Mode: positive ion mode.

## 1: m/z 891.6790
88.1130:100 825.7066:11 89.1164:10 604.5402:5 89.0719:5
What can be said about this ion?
Ion formula probably C55H96KO6+. This ion alone may not settle the call. RT = 10.0 min

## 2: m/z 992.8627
992.8572:100[C64H114NO6+ (precursor)] 88.1127:11 907.7441:1 623.5006:1[C41H67O4+] 954.7563:1 975.7176:1 957.8333:1 957.9294:1 975.8030:1 663.6403:1[C47H83O+]
Which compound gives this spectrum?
Ion formula probably C64H114NO6+. (p = 0.71). RT = 10.2 min

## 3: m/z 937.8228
879.7367:100[C55H100NaO6+ loss of C4H10] 855.7306:81 592.5384:52 920.7792:32 591.5292:30[C36H72NaO4+] 638.5234:21[C40H71NaO4+•] 650.5146:20 604.5290:15 637.5204:14 590.5316:11 616.5378:10 589.5112:10 603.5293:10[C37H72NaO4+] 618.5410:7 854.7151:7 893.7133:6 590.5105:6 591.5576:6 624.5032:6 640.5407:6 615.5422:5 652.5341:5
Best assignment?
Ion formula probably C59H110NaO6+. RT = 10.3 min

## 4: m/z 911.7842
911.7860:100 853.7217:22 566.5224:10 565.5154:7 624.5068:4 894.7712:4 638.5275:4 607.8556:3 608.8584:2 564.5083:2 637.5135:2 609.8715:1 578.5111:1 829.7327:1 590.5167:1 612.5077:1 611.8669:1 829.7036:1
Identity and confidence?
Ion formula probably C58H104NO6+. RT = 10.3 min

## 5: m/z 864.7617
806.5684:100 864.7621:94[C53H102NO7+ (precursor)] 575.5018:57[C37H67O4+] 829.7277:51[C53H97O6+ loss of H2O + NH3] 573.4860:33 547.4717:17[C35H63O4+] 847.7353:16[C53H99O7+ loss of NH3] 577.5161:14[C37H69O4+] 549.4877:13[C35H65O4+] 184.0731:9 551.5004:5[C35H67O4+] 591.4951:4[C37H67O5+]
Identity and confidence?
Ion formula probably C53H102NO7+. A better scan would help confirm this. (p = 0.75). RT = 9.2 min

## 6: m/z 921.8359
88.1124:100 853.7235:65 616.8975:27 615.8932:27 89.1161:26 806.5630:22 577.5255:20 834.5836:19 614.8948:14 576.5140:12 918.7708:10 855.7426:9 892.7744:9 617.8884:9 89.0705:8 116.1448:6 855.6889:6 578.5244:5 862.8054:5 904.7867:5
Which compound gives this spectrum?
By mass alone: 89.0705 C3H9N2O+, 88.1124 C5H14N+. RT = 10.3 min

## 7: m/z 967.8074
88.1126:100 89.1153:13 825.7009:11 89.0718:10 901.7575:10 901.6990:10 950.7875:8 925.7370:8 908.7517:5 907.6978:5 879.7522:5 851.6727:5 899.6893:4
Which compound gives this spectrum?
By mass alone: 89.0718 C3H9N2O+, 88.1126 C5H14N+. RT = 10.0 min

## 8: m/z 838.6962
838.6880:100[C53H92NO6+ (precursor)] 573.4865:12[C37H65O4+] 519.4381:5[C33H59O4+] 761.5058:5 821.6641:5[C53H89O6+ loss of NH3] 653.5421:4 567.4380:4[C37H59O4+] 541.4262:4[C35H57O4+] 565.4778:4 791.5480:3 773.5424:3 493.4210:3 543.4443:2 697.5126:2 571.4756:2 184.0718:2[C9H12O4+•] 551.5005:2[C35H67O4+] 779.6094:1 599.5046:1[C39H67O4+] 621.4814:1 517.4279:1 820.5316:1
Best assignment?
Ion formula probably C53H92NO6+. The call may need more than this one scan. (p = 0.69). RT = 9.4 min

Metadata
Source: Mus musculus
Study design: Tibialis anterior muscle from wild type mice and mdx/mTR mice, a model of muscular dystrophy, was profiled by metabolomics and shotgun lipidomics. The two genotype groups (6 mice each) are compared.
Run details: material: tibialis anterior skeletal muscle; genotype: wild type; method: positive mode
Dataset: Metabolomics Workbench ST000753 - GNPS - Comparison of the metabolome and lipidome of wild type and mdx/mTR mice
